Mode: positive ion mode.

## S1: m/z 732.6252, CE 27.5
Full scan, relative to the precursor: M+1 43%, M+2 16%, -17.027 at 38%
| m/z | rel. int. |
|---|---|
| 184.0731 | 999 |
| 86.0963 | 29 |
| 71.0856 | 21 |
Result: Tentative formulas, best first: C42H87NO6P+ (score 0.86, explains 100%). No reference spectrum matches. Retention time: 21.1 min.

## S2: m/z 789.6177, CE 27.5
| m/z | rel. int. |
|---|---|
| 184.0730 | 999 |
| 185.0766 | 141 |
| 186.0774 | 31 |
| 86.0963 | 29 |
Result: Lipid PC 36:1 (C44H86NO8P, [M+H]+); chains and positions are not fixed. What was isolated is the M+1 isotope of that ion. Estimated probability 0.92. The spectrum may be mixed. Retention time: 21.2 min.

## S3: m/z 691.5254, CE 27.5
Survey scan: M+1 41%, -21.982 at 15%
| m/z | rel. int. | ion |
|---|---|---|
| 691.5254 | 999 | precursor |
| 351.2275 | 107 |  |
| 341.3032 | 89 |  |
| 407.2538 | 83 | C25H36NaO3+ |
| 340.2918 | 46 |  |
| 81.0698 | 42 | C6H9+ |
| 95.0853 | 30 | C7H11+ |
| 339.2856 | 18 | C19H40NaO3+ |
| 109.1010 | 18 | C8H13+ |
| 57.0700 | 17 | C4H9+ |
| 67.0544 | 15 | C5H7+ |
| 363.2859 | 14 | C21H40NaO3+ |
| 119.0854 | 14 | C9H11+ |
| 102.1275 | 12 |  |
| 71.0856 | 11 | C5H11+ |
| 83.0854 | 11 | C6H11+ |
| 626.7011 | 11 |  |
| 69.0699 | 11 | C5H9+ |
| 133.1003 | 11 | C10H13+ |
| 122.1036 | 11 |  |
| 96.0885 | 11 |  |
| 317.2722 | 10 |  |
| 93.0694 | 10 | C7H9+ |
| 391.3142 | 10 |  |
| 633.2861 | 10 |  |
| 392.3196 | 10 |  |
| 121.1004 | 9 | C9H13+ |
| 136.1199 | 9 |  |
Result: Ion formula probably C43H72NaO5+. Estimated probability 0.77. Retention time: 21.2 min.

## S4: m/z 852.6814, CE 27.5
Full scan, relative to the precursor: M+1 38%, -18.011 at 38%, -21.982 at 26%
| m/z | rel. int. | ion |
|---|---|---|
| 184.0730 | 999 |  |
| 86.0963 | 72 | C5H12N+ |
| 146.9816 | 57 |  |
| 162.9558 | 20 |  |
Result: Ion C50H95NO7P+, likely [M+H]+ of C50H94NO7P; structure open. Estimated probability 0.88. Retention time: 21.2 min.

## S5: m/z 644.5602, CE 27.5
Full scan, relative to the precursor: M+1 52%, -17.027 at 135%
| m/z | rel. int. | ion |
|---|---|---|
| 387.2884 | 999 | C25H39O3+ |
| 81.0699 | 282 | C6H9+ |
| 67.0543 | 271 | C5H7+ |
| 95.0854 | 270 | C7H11+ |
| 93.0697 | 216 | C7H9+ |
| 121.1011 | 214 | C9H13+ |
| 119.0854 | 206 | C9H11+ |
| 240.2685 | 200 | C16H34N+ |
| 91.0540 | 191 | C7H7+ |
| 105.0698 | 178 | C8H9+ |
| 361.2728 | 168 | C23H37O3+ |
| 133.1011 | 168 | C10H13+ |
| 131.0854 | 163 | C10H11+ |
| 107.0852 | 162 | C8H11+ |
| 57.0702 | 156 | C4H9+ |
| 79.0542 | 150 | C6H7+ |
| 145.1008 | 149 | C11H13+ |
| 109.1011 | 143 | C8H13+ |
| 71.0855 | 135 | C5H11+ |
| 57.0337 | 119 | C3H5O+ |
| 147.1163 | 107 | C11H15+ |
| 117.0700 | 105 | C9H9+ |
| 159.1170 | 97 | C12H15+ |
| 173.1318 | 95 | C13H17+ |
| 85.1011 | 95 | C6H13+ |
| 69.0700 | 95 | C5H9+ |
| 161.1320 | 94 | C12H17+ |
| 171.1167 | 94 | C13H15+ |
Result: Ion formula probably C41H74NO4+. Retention time: 21.2 min.

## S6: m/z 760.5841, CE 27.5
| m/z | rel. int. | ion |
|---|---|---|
| 184.0731 | 999 |  |
| 299.0612 | 197 |  |
| 167.0552 | 133 |  |
| 91.0573 | 113 |  |
| 301.0592 | 106 |  |
| 361.0255 | 88 |  |
| 300.0618 | 86 |  |
| 239.0945 | 83 |  |
| 359.0277 | 81 |  |
| 360.0280 | 65 |  |
| 104.1068 | 51 | C5H14NO+ |
| 185.0768 | 47 |  |
| 225.0423 | 42 |  |
| 417.0345 | 36 |  |
| 86.0962 | 35 |  |
| 357.0677 | 32 |  |
| 355.0691 | 30 |  |
| 241.0914 | 28 |  |
| 168.0549 | 24 |  |
| 415.0374 | 23 |  |
| 169.0517 | 23 |  |
| 240.0947 | 22 |  |
| 73.0467 | 22 |  |
| 346.9749 | 21 |  |
| 416.0352 | 21 |  |
| 344.9734 | 21 |  |
Result: Ion C42H83NO8P+, likely [M+H]+ of C42H82NO8P; structure open. Estimated probability 0.93. The spectrum may be mixed. Retention time: 21.2 min.

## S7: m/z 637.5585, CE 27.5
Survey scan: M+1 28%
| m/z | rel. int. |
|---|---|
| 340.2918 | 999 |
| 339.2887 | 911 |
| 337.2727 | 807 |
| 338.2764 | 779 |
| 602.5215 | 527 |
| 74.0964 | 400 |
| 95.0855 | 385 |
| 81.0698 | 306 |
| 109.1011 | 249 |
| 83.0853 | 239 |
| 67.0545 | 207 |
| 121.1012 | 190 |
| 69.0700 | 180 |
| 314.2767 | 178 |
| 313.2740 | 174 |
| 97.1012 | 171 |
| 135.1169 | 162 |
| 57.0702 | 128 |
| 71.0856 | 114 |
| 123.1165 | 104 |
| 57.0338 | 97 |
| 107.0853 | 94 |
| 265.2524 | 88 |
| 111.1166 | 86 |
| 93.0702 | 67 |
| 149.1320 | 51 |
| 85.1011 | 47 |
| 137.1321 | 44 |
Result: Ion formula C39H74NO5+; adduct and structure open. Class: Glycerolipids. What was isolated is the M+1 isotope of that ion. Estimated probability 0.98. Retention time: 21.2 min.

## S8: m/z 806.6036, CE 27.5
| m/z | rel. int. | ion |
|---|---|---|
| 184.0731 | 999 |  |
| 387.2889 | 121 | C25H39O3+ |
| 185.0766 | 77 |  |
| 420.3235 | 44 | C22H47NO4P+ |
| 186.0772 | 42 |  |
| 86.0964 | 42 | C5H12N+ |
| 95.0854 | 37 |  |
| 81.0699 | 32 |  |
| 93.0700 | 23 |  |
| 67.0544 | 23 |  |
| 121.1009 | 23 |  |
| 322.3469 | 21 |  |
| 119.0855 | 20 |  |
Result: Ion formula probably C47H85NO7P+. The spectrum may be mixed. Retention time: 21.3 min.

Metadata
Mass spectrometer: Thermo Q Exactive Orbitrap
Run type: pooled QC
Method: positive mode
Sample: material: Heart; sample source: Heart; treatment: Control Diet
Dataset: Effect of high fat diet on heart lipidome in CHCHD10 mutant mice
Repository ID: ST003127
